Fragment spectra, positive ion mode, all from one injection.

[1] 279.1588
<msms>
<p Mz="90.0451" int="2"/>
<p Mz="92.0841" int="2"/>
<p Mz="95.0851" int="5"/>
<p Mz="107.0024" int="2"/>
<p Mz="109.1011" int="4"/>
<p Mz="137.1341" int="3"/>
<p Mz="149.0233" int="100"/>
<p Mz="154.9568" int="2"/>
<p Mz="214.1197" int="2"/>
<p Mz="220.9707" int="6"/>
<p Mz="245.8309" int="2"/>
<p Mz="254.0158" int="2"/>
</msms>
Likely formula C16H22O4 ([M+H]+, ion C16H23O4+). Likely class: Benzene and substituted derivatives. Eluted at 5.7 min.
Ranked candidates for C16H22O4 [M+H]+: 0.30 Dibutyl phthalate, CCCCOC(=O)c1ccccc1C(=O)OCCCC; 0.11 Diisobutyl phthalate, CC(C)COC(=O)c1ccccc1C(=O)OCC(C)C; 0.08 MEHP, CCCCC(CC)COC(=O)c1ccccc1C(=O)O; 0.05 Octyl hydrogen phthalate, CCCCCCCCOC(=O)c1ccccc1C(=O)O; 0.46 not listed

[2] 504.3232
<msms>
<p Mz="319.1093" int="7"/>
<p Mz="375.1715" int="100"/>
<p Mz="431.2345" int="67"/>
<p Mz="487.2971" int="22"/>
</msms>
Peaks explained: 487.2971 C29H44O4P+, 431.2345 C25H36O4P+, 375.1715 C21H28O4P+, 319.1093 C17H20O4P+. Best ion formula, uncertain: C29H47NO4P+. Eluted at 6.2 min.
Ranked candidates for C29H43O4P [M+NH4]+: 0.47 CC(C)(C)c1cc2c(c(C(C)(C)C)c1)OP(=O)(O)Oc1c(cc(C(C)(C)C)cc1C(C)(C)C)C2; 0.53 not listed

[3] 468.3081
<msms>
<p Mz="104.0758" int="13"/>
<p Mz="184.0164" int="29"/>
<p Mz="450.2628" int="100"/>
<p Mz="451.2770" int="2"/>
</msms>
Ion formula C22H47NO7P+; adduct and structure open. This scan alone may not settle the call. Much of the strong signal is not assigned to this ion. Eluted at 6.3 min.

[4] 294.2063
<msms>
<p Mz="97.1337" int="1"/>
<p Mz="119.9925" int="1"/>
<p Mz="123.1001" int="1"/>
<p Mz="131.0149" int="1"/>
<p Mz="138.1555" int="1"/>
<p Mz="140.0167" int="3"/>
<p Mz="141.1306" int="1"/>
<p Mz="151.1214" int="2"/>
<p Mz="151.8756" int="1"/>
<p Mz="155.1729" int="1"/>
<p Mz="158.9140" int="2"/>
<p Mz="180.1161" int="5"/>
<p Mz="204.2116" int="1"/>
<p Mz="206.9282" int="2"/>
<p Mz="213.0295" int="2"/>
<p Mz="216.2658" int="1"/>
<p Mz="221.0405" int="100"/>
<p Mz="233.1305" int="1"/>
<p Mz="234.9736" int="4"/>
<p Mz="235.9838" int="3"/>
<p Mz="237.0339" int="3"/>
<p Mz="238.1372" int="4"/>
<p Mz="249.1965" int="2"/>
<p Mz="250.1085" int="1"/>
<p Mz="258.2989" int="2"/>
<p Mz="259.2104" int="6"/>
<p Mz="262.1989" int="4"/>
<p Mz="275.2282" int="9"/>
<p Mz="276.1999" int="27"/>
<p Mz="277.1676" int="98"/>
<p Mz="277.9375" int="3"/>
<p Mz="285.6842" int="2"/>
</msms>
Ion formula C17H28NO3+; adduct and structure open. This scan alone may not settle the call. Eluted at 5.4 min.

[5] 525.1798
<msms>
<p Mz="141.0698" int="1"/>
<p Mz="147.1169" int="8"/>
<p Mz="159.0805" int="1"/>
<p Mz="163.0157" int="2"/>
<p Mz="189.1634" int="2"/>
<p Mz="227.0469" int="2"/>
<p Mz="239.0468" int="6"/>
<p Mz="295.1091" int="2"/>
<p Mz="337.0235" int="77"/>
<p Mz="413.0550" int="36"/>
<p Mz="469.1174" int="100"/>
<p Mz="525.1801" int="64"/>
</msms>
Assigned ions: 469.1174 C21H27O8P2+, 413.0550 C17H19O8P2+, 337.0235 C11H15O8P2+. Best ion formula, uncertain: C25H35O8P2+. Eluted at 5.3 min.
Ranked candidates for C25H34O8P2 [M+H]+: 0.13 CC(C)(C)c1ccc(OP2(=O)OCC3(COP(=O)(Oc4ccccc4)OC3)CO2)c(C(C)(C)C)c1 (in silico); 0.87 not listed

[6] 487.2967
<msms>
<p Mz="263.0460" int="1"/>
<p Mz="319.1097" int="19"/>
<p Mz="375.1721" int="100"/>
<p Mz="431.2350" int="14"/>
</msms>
Tentatively CC(C)(C)c1cc2c(c(C(C)(C)C)c1)OP(=O)(O)Oc1c(cc(C(C)(C)C)cc1C(C)(C)C)C2 (C29H43O4P, [M+H]+). Likely class: Organic phosphoric acids and derivatives. Eluted at 6.1 min.
Ranked candidates for C29H43O4P [M+H]+: 0.54 CC(C)(C)c1cc2c(c(C(C)(C)C)c1)OP(=O)(O)Oc1c(cc(C(C)(C)C)cc1C(C)(C)C)C2; 0.04 CC(C)(C)c1ccc2c(C(C)(C)C)c1Cc1c(C(C)(C)C)ccc(c1C(C)(C)C)OP(=O)(O)O2; 0.04 COP1(=O)Oc2c(cc(C(C)(C)C)cc2C(C)(C)C)-c2cc(C(C)(C)C)cc(C(C)(C)C)c2O1; 0.04 CC(C)(C)c1cc2c(c(C(C)(C)C)c1)Cc1c(cc(C(C)(C)C)cc1C(C)(C)C)OP(=O)(O)O2; 0.34 not listed

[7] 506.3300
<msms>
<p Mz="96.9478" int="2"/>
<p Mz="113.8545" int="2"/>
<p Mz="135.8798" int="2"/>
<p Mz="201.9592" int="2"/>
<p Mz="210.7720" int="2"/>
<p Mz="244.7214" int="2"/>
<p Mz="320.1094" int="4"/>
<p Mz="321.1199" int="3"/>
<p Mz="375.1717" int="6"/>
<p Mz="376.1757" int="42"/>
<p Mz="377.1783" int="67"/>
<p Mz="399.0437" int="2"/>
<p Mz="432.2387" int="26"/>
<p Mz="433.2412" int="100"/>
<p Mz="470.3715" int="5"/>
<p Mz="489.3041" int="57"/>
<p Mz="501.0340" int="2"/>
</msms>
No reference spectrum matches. Formula: undetermined. Precursor loses NH3 to 489.3041. Eluted at 6.2 min.

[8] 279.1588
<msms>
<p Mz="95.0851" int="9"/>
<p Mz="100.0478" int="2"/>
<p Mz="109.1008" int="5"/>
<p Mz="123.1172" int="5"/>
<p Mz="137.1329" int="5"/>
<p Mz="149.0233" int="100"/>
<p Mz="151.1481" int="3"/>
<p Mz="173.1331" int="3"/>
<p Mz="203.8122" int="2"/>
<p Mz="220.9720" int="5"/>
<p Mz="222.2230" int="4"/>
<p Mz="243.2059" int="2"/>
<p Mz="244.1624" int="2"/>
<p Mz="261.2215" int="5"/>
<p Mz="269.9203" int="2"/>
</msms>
[M+H]+ of C16H22O4; a weak lead is Dibutyl phthalate, CCCCOC(=O)c1ccccc1C(=O)OCCCC or something close to it. Likely class: Benzene and substituted derivatives. Eluted at 5.2 min.
Ranked candidates for C16H22O4 [M+H]+: 0.50 Dibutyl phthalate, CCCCOC(=O)c1ccccc1C(=O)OCCCC; 0.07 Diisobutyl phthalate, CC(C)COC(=O)c1ccccc1C(=O)OCC(C)C; 0.05 MEHP, CCCCC(CC)COC(=O)c1ccccc1C(=O)O; 0.38 not listed

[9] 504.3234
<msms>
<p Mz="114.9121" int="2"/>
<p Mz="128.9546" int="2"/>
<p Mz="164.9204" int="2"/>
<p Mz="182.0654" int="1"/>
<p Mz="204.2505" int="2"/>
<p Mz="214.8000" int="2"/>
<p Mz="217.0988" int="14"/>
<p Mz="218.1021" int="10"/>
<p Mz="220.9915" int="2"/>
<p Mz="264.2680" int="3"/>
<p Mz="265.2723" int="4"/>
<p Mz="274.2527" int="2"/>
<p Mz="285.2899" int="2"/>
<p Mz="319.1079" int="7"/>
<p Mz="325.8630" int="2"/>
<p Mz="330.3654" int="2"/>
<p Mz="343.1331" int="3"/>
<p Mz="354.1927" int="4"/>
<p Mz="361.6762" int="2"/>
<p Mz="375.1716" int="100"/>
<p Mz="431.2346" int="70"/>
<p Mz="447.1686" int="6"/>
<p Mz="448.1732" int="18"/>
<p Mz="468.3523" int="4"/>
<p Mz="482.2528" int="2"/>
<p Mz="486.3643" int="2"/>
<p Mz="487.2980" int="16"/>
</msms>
Best ion formula, uncertain: C29H47NO4P+. Eluted at 5.5 min.
Ranked candidates for C29H43O4P [M+NH4]+: 0.47 CC(C)(C)c1cc2c(c(C(C)(C)C)c1)OP(=O)(O)Oc1c(cc(C(C)(C)C)cc1C(C)(C)C)C2; 0.53 not listed

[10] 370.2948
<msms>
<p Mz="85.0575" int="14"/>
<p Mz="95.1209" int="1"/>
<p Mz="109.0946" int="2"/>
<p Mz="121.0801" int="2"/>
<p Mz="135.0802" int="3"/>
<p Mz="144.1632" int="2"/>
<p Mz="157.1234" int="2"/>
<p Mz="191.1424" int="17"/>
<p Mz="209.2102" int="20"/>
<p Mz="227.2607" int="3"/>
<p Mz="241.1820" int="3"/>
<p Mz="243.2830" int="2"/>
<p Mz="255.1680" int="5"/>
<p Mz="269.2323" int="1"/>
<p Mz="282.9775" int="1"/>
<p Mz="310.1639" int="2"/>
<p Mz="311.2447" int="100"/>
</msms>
Best ion formula, uncertain: C21H40NO4+. Eluted at 5.1 min.

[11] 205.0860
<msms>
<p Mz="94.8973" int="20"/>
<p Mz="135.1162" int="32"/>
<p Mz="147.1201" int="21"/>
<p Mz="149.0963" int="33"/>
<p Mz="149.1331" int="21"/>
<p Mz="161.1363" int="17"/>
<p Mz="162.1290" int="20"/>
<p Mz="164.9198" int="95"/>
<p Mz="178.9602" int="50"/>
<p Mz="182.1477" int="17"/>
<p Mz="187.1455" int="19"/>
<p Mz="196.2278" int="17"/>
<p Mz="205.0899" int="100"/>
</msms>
Best ion formula, uncertain: C12H13O3+. This scan alone may not settle the call. Eluted at 5.5 min.

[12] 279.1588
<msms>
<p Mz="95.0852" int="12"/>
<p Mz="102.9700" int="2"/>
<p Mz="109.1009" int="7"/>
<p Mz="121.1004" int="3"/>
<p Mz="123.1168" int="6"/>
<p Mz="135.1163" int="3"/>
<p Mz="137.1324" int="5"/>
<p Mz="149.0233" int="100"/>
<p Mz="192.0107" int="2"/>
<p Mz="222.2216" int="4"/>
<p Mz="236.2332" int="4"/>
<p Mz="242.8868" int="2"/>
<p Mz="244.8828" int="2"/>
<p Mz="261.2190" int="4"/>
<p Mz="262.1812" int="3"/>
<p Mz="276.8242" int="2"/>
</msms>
Main product ions: 149.0233 C8H5O3+, 123.1168 C9H15+, 109.1009 C8H13+, 95.0852 C7H11+. [M+H]+ of C16H22O4; a weak lead is Dibutyl phthalate, CCCCOC(=O)c1ccccc1C(=O)OCCCC or something close to it. Eluted at 6.1 min.
Ranked candidates for C16H22O4 [M+H]+: 0.50 Dibutyl phthalate, CCCCOC(=O)c1ccccc1C(=O)OCCCC; 0.07 Diisobutyl phthalate, CC(C)COC(=O)c1ccccc1C(=O)OCC(C)C; 0.05 MEHP, CCCCC(CC)COC(=O)c1ccccc1C(=O)O; 0.38 not listed

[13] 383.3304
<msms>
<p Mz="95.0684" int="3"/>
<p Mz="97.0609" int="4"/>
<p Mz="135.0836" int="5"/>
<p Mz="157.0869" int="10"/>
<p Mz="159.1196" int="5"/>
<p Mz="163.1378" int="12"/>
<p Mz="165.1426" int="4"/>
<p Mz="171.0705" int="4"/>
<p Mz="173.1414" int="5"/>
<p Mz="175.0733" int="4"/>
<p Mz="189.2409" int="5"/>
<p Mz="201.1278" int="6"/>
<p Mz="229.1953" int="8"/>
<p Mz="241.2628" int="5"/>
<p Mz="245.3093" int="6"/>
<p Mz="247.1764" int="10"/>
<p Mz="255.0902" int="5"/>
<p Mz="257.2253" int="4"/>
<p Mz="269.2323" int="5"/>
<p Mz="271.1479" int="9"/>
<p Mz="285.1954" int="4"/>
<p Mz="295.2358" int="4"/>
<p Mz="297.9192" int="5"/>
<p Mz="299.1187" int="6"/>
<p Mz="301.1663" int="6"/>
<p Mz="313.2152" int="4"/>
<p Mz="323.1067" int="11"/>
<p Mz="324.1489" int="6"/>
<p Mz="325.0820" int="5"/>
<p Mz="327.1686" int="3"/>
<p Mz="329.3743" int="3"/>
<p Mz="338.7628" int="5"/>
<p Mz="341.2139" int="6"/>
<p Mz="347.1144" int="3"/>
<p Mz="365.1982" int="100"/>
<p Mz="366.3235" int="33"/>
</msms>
Best ion formula, uncertain: C27H43O+. This scan alone may not settle the call. Much of the strong signal is not assigned to this ion. Eluted at 5.6 min.

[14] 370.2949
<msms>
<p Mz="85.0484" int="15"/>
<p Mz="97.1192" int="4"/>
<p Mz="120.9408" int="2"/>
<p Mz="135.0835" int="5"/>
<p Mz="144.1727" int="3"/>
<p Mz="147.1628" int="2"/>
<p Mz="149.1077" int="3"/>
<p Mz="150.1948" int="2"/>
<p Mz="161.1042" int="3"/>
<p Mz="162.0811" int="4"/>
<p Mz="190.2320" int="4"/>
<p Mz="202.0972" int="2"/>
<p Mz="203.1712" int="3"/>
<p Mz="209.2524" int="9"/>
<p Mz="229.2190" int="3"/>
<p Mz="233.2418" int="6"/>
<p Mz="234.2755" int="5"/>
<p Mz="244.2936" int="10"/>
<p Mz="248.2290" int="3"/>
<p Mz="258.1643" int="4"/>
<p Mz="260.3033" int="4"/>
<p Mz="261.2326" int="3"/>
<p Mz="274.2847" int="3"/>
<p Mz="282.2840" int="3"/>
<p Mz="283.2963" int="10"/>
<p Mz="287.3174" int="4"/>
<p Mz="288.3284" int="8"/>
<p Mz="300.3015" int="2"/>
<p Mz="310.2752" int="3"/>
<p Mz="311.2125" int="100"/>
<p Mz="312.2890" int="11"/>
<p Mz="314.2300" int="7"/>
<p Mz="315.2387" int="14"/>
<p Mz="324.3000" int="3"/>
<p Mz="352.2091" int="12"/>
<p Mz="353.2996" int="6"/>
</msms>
Ion formula C21H40NO4+; adduct and structure open. This scan alone may not settle the call. Much of the strong signal is not assigned to this ion. Eluted at 5.6 min.

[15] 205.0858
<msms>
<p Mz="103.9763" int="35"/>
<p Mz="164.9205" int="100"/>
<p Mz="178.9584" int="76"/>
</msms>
Reads as inorganic or metal-containing ion. This scan alone may not settle the call. Eluted at 6.0 min.

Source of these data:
Sample origin: Homo sapiens
Acquired on: LTQ Velos ETD
Clinical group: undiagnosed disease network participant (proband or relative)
Method: LC-MS/MS lipidomics, positive mode
Material: blood plasma
Dataset: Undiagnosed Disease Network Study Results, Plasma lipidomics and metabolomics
